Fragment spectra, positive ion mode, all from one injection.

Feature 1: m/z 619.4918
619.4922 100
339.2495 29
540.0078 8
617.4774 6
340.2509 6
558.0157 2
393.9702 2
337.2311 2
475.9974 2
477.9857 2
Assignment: Ion formula probably C38H67O6+. A better scan would help confirm this. tR 6.0 min.

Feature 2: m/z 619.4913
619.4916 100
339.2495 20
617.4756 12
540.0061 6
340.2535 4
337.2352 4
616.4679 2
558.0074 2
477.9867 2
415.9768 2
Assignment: Ion formula probably C38H67O6+. A better scan would help confirm this. tR 6.0 min.

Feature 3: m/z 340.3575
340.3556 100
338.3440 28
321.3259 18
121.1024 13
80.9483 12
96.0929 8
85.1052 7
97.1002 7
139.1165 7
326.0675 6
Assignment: Ion formula probably C22H46NO+. A better scan would help confirm this. tR 6.3 min.

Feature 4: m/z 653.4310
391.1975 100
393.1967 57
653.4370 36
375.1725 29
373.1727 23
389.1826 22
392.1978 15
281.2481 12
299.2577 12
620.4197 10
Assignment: Unknown. tR 6.0 min.

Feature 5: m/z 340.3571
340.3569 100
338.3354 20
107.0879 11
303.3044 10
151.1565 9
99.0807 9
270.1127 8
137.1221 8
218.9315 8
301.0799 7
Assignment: Ion formula probably C22H46NO+. A better scan would help confirm this. tR 6.3 min.

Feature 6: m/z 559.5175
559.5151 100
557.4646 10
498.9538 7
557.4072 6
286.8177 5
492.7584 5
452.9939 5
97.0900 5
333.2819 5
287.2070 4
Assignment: Ion formula probably C34H68N2NaO2+. This ion alone may not settle the call. tR 6.0 min.

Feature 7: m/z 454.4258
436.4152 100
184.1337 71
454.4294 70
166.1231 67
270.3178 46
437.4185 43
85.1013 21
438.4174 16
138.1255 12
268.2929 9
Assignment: Neutral losses: H2O to 436.4152. Ranked ion formulas (unconfirmed): C28H56NO3+ (44% of fragment height). The first would be C28H55NO3 as [M+H]+. Assuming C28H56NO3+: fragments: 436.4152 C28H54NO2+, 184.1337 C10H18NO2+, 166.1231 C10H16NO+, 85.1013 C6H13+. tR 5.9 min.

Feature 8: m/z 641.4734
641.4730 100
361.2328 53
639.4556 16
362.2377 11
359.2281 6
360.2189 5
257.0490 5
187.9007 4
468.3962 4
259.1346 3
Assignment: Ion formula probably C40H65O6+. A better scan would help confirm this. tR 6.0 min.

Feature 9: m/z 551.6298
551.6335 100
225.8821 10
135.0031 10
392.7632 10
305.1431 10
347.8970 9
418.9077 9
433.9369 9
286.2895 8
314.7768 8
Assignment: Reads as inorganic or metal-containing ion. tR 6.7 min.

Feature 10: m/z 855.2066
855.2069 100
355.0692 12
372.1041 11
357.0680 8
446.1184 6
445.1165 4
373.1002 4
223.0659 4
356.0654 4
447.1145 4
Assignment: Reads as siloxane background ion. A better scan would help confirm this. tR 6.8 min.

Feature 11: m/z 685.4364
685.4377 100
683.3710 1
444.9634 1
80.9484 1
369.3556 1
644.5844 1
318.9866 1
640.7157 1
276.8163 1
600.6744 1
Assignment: The ion is C42H63NaO4P+. This ion alone may not settle the call. tR 6.4 min.

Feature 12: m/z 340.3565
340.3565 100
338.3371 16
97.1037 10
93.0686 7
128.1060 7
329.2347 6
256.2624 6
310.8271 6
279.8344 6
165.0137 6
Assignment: Ion formula probably C22H46NO+. A better scan would help confirm this. tR 6.4 min.

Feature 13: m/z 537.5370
282.2774 100 C18H36NO+
537.5372 97 C34H69N2O2+ (precursor)
299.3053 59 C18H39N2O+
281.2932 32
283.2781 18
300.3133 14
519.5252 6 C34H67N2O+ (H2O lost)
256.2636 6 C16H34NO+
284.2806 4
161.1300 3
Assignment: [M+H]+ of C34H68N2O2; a weak lead is N-[2-(hexadecanoylamino)ethyl]hexadecanamide, CCCCCCCCCCCCCCCC(=O)NCCNC(=O)CCCCCCCCCCCCCCC or something close to it. tR 6.0 min.
Structure candidates for C34H68N2O2 [M+H]+, most likely first: N-[2-(hexadecanoylamino)ethyl]hexadecanamide, CCCCCCCCCCCCCCCC(=O)NCCNC(=O)CCCCCCCCCCCCCCC (64%); not listed (36%)

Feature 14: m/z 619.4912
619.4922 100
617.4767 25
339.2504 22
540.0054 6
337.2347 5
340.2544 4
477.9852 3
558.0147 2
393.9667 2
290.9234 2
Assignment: Ion formula probably C38H67O6+. A better scan would help confirm this. tR 6.0 min.

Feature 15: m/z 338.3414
338.3422 100 C22H44NO+ (precursor)
321.3151 22 C22H41O+ (NH3 lost)
303.3041 11 C22H39+ (H2O + NH3 lost)
97.1017 6 C7H13+
135.1164 6 C10H15+
83.0862 5 C6H11+
121.1013 4 C9H13+
95.0853 4 C7H11+
149.1318 4 C11H17+ (C11H27NO lost)
322.3193 4
Assignment: Tentatively the lipid FA 22:1 amide (C22H43NO, [M+H]+). tR 6.0 min.

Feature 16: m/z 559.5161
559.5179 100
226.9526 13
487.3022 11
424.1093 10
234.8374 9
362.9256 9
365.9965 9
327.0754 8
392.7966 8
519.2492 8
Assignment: The ion is C34H68N2NaO2+. This ion alone may not settle the call. tR 6.8 min.

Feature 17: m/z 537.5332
282.2776 100 C18H36NO+
537.5325 35 C34H69N2O2+ (precursor)
281.2936 30 C18H37N2+
299.3075 27
283.2775 8
300.3065 8
489.8021 7
499.3798 5
84.9679 5
279.9559 5
Assignment: [M+H]+ of C34H68N2O2; a weak lead is N-[2-(hexadecanoylamino)ethyl]hexadecanamide, CCCCCCCCCCCCCCCC(=O)NCCNC(=O)CCCCCCCCCCCCCCC or something close to it. A better scan would help confirm this. tR 6.0 min.
Structure candidates for C34H68N2O2 [M+H]+, most likely first: N-[2-(hexadecanoylamino)ethyl]hexadecanamide, CCCCCCCCCCCCCCCC(=O)NCCNC(=O)CCCCCCCCCCCCCCC (63%); not listed (37%)

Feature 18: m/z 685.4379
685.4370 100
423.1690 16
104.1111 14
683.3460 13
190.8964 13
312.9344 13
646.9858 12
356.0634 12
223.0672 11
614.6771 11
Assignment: Ion formula probably C42H63NaO4P+. This ion alone may not settle the call. tR 6.3 min.

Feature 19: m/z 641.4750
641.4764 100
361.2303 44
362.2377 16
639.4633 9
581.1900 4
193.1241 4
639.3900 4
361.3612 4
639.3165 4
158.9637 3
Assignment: Ion formula probably C40H65O6+. tR 6.0 min.

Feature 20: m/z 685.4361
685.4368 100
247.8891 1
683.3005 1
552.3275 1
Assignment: The ion is C42H63NaO4P+. This ion alone may not settle the call. tR 6.4 min.

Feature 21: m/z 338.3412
338.3418 100 C22H44NO+ (precursor)
321.3148 17 C22H41O+ (NH3 lost)
303.3035 12 C22H39+ (H2O + NH3 lost)
83.0862 6 C6H11+
135.1167 5 C10H15+
322.3167 5
95.0857 5 C7H11+
97.1018 5 C7H13+
114.0915 5 C6H12NO+
111.1178 5
Assignment: Ion C22H44NO+, likely [M+H]+ of C22H43NO; structure open. A better scan would help confirm this. tR 5.9 min.

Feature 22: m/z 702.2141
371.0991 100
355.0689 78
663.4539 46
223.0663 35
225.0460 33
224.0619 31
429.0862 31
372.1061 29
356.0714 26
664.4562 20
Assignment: Reads as siloxane background ion. A better scan would help confirm this. tR 6.1 min.

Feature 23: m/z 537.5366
282.2788 100 C18H36NO+
537.5334 73 C34H69N2O2+ (precursor)
299.3057 68 C18H39N2O+
281.2917 29
283.2842 23
300.3112 21
256.2611 5
254.2507 4
216.9162 3
310.3121 3
Assignment: [M+H]+ of C34H68N2O2; a weak lead is N-[2-(hexadecanoylamino)ethyl]hexadecanamide, CCCCCCCCCCCCCCCC(=O)NCCNC(=O)CCCCCCCCCCCCCCC or something close to it. A better scan would help confirm this. tR 6.1 min.
Structure candidates for C34H68N2O2 [M+H]+, most likely first: N-[2-(hexadecanoylamino)ethyl]hexadecanamide, CCCCCCCCCCCCCCCC(=O)NCCNC(=O)CCCCCCCCCCCCCCC (61%); not listed (39%)

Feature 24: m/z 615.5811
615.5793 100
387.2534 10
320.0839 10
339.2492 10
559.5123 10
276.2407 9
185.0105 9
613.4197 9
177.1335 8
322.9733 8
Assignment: Ion formula probably C38H76N2NaO2+. This ion alone may not settle the call. tR 6.2 min.

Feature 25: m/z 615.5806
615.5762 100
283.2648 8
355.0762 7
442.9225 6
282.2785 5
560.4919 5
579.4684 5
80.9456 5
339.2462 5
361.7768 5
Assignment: Ion formula probably C38H76N2NaO2+. This ion alone may not settle the call. tR 6.3 min.

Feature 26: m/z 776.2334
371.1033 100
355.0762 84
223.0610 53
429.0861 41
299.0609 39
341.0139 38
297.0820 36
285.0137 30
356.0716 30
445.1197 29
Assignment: Reads as siloxane background ion. A better scan would help confirm this. tR 6.5 min.

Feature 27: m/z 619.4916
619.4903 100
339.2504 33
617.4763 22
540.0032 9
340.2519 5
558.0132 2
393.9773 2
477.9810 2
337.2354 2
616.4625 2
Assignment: Ion formula probably C38H67O6+. A better scan would help confirm this. tR 5.9 min.

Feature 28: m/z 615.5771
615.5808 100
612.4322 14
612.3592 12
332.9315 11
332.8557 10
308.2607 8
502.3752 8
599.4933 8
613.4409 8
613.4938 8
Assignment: Ion formula probably C38H76N2NaO2+. This ion alone may not settle the call. tR 6.3 min.

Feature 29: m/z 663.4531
607.3871 100
663.4529 90 C42H64O4P+ (precursor)
495.2669 71 C30H40O4P+ (C12H24 lost)
551.3260 61 C34H48O4P+ (C8H16 lost)
608.3980 42 C38H57O4P+•
552.3267 31
496.2685 23
383.1409 17 C22H24O4P+
439.2079 13
327.0730 13
Assignment: [M+H]+ of C42H63O4P, probably Tris(2,4-di-tert-butylphenyl)phosphate, CC(C)(C)c1ccc(OP(=O)(Oc2ccc(C(C)(C)C)cc2C(C)(C)C)Oc2ccc(C(C)(C)C)cc2C(C)(C)C)c(C(C)(C)C)c1. Class: Organic phosphoric acids and derivatives. tR 6.4 min.
Structure candidates for C42H63O4P [M+H]+, most likely first: Tris(2,4-di-tert-butylphenyl)phosphate, CC(C)(C)c1ccc(OP(=O)(Oc2ccc(C(C)(C)C)cc2C(C)(C)C)Oc2ccc(C(C)(C)C)cc2C(C)(C)C)c(C(C)(C)C)c1 (83%); not listed (17%)

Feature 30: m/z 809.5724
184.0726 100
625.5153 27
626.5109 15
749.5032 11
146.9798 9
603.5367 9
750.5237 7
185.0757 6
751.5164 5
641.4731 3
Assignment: Ion formula probably C43H83N2NaO8P+. This ion alone may not settle the call. tR 6.1 min.

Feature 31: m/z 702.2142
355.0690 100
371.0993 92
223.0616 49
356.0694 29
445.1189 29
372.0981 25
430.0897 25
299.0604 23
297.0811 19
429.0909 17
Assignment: Reads as siloxane background ion. A better scan would help confirm this. tR 6.1 min.

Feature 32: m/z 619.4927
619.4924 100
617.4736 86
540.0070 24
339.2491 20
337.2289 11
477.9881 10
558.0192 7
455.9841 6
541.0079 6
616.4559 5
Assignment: Ion formula probably C38H67O6+. A better scan would help confirm this. tR 5.9 min.

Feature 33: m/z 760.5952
184.0728 100 C5H15NO4P+
760.5854 46
185.0773 7
Assignment: Tentatively the lipid SM 36:3;O3 (C41H79N2O7P, [M+NH4]+). A better scan would help confirm this. tR 5.9 min.

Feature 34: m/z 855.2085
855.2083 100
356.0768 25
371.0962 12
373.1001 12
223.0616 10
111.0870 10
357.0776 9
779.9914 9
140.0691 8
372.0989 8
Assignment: Ion formula probably C42H40NaO18+. A better scan would help confirm this. tR 6.8 min.

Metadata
Organism: Homo sapiens
Acquired on: maXis
Dataset: DrugMetabolism
Tags: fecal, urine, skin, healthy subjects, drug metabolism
